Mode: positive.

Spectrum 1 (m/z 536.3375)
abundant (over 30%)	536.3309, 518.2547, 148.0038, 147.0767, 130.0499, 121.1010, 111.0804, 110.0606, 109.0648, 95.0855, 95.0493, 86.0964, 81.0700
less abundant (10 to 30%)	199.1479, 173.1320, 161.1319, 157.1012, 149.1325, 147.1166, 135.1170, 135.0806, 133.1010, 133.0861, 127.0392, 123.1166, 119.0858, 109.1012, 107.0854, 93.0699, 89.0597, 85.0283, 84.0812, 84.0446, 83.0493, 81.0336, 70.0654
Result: Fragments with one fitting formula: 147.0767 C5H11N2O3+, 111.0804 C7H11O+, 110.0606 C6H8NO+. Retention 201 s.

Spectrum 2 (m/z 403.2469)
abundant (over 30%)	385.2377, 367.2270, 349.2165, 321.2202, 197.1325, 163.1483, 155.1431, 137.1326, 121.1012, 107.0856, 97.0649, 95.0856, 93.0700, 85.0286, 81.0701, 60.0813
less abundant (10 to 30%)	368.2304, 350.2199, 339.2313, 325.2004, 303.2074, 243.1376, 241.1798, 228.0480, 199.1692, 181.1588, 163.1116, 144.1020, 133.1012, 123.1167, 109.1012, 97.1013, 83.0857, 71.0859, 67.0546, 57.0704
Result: Mass differences fit H2O to 385.2377, 2 H2O to 367.2270, 3 H2O to 349.2165, C6H6 to 325.2004. [M+H]+ of C24H34O5; a weak lead is Dehydrocholic acid, CC(CCC(=O)O)C1CCC2C3C(=O)CC4CC(=O)CCC4(C)C3CC(=O)C12C or something close to it. (p = 0.63). Retention 218 s.
Possible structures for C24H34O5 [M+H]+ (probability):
- 33% Dehydrocholic acid, CC(CCC(=O)O)C1CCC2C3C(=O)CC4CC(=O)CCC4(C)C3CC(=O)C12C
- 4% CC(CCC(=O)O)C1CCC2C3CC(=O)C4CC(=O)CCC4(C)C3CC(=O)C12C
- 63% something else

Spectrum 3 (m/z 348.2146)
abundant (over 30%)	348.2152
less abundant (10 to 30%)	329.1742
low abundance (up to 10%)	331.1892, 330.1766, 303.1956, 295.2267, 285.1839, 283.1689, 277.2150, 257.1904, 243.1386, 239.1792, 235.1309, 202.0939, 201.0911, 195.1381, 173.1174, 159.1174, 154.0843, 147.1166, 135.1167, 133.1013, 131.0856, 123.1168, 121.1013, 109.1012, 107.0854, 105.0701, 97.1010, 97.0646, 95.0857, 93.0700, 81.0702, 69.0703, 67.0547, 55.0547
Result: Mass differences fit NH3 to 331.1892. The ion is C18H31NNaO4+. Likely class: Carboxylic acids and derivatives. This ion alone may not settle the call. (p = 0.98). Retention 234 s.

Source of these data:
Species: Mus musculus
Acquired on: Q Exactive
Study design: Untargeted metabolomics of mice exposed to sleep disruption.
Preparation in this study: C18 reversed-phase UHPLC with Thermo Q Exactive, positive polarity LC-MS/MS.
Treatment: sleep disruption (group not specified)
Strain: C57BL/6N
Method: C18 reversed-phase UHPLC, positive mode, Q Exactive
Project: ONR MouseStudy
Tags: Sleep disruption
